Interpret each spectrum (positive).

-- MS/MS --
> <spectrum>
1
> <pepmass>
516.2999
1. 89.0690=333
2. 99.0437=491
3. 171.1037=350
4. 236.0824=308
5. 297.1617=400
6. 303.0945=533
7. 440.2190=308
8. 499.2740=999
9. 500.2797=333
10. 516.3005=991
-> Mass differences fit NH3 to 499.2740. Formula: undetermined. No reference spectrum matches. Elutes at 2.7 min.

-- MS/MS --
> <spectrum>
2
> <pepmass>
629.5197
1. 153.0961=106
2. 167.0859=97 <C13H11+>
3. 191.0724=155
4. 212.2020=999 <C13H26NO+>
5. 213.2050=281
6. 315.2649=569
7. 316.2690=178
8. 417.1562=128
9. 511.3307=103
10. 629.5247=452 <C34H69N4O6+ precursor>
-> Tentative composition C34H69N4O6+. This ion alone may not settle the call. Elutes at 4.0 min.

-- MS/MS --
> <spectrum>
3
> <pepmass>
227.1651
1. 97.0674=305
2. 109.0179=254
3. 109.1011=245 <C8H13+>
4. 121.0994=330 <C9H13+>
5. 127.1127=999 <C8H15O+>
6. 133.0996=212 <C10H13+ (C3H10O3 lost)>
7. 169.1190=245
8. 193.1593=220
9. 209.1556=457 <C13H21O2+ (H2O lost)>
10. 227.1665=423 <C13H23O3+ precursor>
-> Tentative composition C13H23O3+. This scan alone may not settle the call. Elutes at 5.3 min.
Possible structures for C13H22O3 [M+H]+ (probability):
- Methyl dihydrojasmonate, CCCCCC1C(=O)CCC1CC(=O)OC (0.15)
- methyl 2-[2-(3-methylbutyl)-3-oxocyclopentyl]acetate, COC(=O)CC1CCC(=O)C1CCC(C)C (0.04)
- CCCCC1OC2CC(CC(=O)OC)C1C2 (0.03)
- none of these (0.78)

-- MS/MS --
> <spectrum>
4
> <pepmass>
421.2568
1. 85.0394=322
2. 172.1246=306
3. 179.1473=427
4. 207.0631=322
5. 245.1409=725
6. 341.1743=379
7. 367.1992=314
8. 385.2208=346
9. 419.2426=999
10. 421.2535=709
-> Low-mass fragments fit 85.0394 C3H5N2O+. Formula: undetermined. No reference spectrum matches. Elutes at 4.2 min.

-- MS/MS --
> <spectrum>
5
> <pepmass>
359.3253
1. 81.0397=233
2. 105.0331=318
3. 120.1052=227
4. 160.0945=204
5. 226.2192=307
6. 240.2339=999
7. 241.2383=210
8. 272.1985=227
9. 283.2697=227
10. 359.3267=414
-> The ion is C20H43N2O3+. This scan alone may not settle the call. Elutes at 4.5 min.

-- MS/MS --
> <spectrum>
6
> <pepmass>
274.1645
1. 84.0431=244 <C4H6NO+>
2. 102.0546=266 <C4H8NO2+>
3. 127.1010=102
4. 128.1185=99
5. 130.0511=999 <C5H8NO3+>
6. 137.0972=99 <C9H13O+>
7. 148.0609=748 <C5H10NO4+>
8. 193.0985=111
9. 256.1564=155 <C13H22NO4+ (H2O lost)>
10. 274.1636=557 <C13H24NO5+ precursor>
-> [M+H]+ of C13H23NO5; a weak lead is Glu-C8:0, CCCCCCCC(=O)NC(CCC(=O)O)C(=O)O or something close to it. Elutes at 3.8 min.
Possible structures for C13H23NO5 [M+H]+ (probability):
- Glu-C8:0, CCCCCCCC(=O)NC(CCC(=O)O)C(=O)O (0.31)
- 2-(4-methylheptanoylamino)pentanedioic acid, CCCC(C)CCC(=O)NC(CCC(=O)O)C(=O)O (0.12)
- 2-(2-ethylhexanoylamino)pentanedioic acid, CCCCC(CC)C(=O)NC(CCC(=O)O)C(=O)O (0.07)
- none of these (0.50)

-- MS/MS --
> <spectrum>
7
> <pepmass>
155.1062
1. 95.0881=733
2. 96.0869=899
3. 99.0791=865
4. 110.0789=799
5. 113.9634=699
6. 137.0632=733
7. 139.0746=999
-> Ion C9H15O2+, likely [M+H]+ of C9H14O2; structure open. Elutes at 2.1 min.

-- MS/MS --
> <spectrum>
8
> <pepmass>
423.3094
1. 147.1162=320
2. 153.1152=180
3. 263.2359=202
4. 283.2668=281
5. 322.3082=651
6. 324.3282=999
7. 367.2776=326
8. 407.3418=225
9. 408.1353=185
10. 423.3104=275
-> Formula: undetermined. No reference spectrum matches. Elutes at 6.4 min.

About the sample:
Sample origin: Homo sapiens
MS platform: maXis
Sample metadata: clinical group: healthy; time: Week 12; material: skin swab, armpit; method: reverse phase C18, positive ESI, Maxis Impact II
Title: Lululemon clothes study
